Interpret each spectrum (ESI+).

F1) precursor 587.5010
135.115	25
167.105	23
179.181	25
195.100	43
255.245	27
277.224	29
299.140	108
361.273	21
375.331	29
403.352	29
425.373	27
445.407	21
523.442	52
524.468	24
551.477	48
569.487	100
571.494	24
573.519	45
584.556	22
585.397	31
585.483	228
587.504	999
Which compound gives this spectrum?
Tentative composition C38H67O4+. A better scan would help confirm this. tR 13.5 min.

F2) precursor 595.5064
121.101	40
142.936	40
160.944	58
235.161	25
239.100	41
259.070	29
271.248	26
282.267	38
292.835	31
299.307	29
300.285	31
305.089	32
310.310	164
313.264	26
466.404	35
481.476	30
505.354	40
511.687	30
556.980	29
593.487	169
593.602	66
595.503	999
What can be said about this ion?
Tentative composition C35H67N2O5+. This ion alone may not settle the call. tR 13.5 min.

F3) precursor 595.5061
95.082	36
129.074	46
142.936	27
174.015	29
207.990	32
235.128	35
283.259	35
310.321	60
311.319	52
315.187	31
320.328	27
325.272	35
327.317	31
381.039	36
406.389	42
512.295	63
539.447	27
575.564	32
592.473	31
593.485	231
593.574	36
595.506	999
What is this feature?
Tentative composition C35H67N2O5+. This ion alone may not settle the call. tR 13.5 min.

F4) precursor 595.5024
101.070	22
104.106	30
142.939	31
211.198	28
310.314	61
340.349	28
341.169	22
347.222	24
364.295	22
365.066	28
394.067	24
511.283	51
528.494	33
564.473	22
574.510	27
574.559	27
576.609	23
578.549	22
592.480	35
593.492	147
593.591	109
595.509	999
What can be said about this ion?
Tentative composition C35H67N2O5+. This ion alone may not settle the call. tR 13.5 min.

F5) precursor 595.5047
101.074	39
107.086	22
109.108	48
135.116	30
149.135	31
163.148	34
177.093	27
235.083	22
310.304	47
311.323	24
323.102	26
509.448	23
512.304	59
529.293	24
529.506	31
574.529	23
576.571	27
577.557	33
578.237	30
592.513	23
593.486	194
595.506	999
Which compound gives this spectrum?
Tentative composition C35H67N2O5+. This ion alone may not settle the call. tR 13.6 min.

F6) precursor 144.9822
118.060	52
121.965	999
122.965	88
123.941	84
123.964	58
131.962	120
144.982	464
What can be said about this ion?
Reads as inorganic or metal-containing ion. (p = 0.80). tR 13.6 min.

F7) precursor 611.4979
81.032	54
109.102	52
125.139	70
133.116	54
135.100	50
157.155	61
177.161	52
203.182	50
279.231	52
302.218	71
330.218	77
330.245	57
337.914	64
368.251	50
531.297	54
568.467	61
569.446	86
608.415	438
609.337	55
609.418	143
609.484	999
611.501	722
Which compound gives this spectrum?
Low-mass fragments fit 135.100 C6H15O3+, 109.102 C8H13+. tR 13.6 min.

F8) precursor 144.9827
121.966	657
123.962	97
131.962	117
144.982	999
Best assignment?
Ion formula C2H7ClO3P+; adduct and structure open. A better scan would help confirm this. tR 13.6 min.

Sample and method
Sample origin: Mus musculus
Instrument: maXis
Preparation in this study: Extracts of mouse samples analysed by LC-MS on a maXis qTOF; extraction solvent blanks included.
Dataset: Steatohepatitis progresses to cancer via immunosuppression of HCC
Tags: HCC, NAFLD, NASH
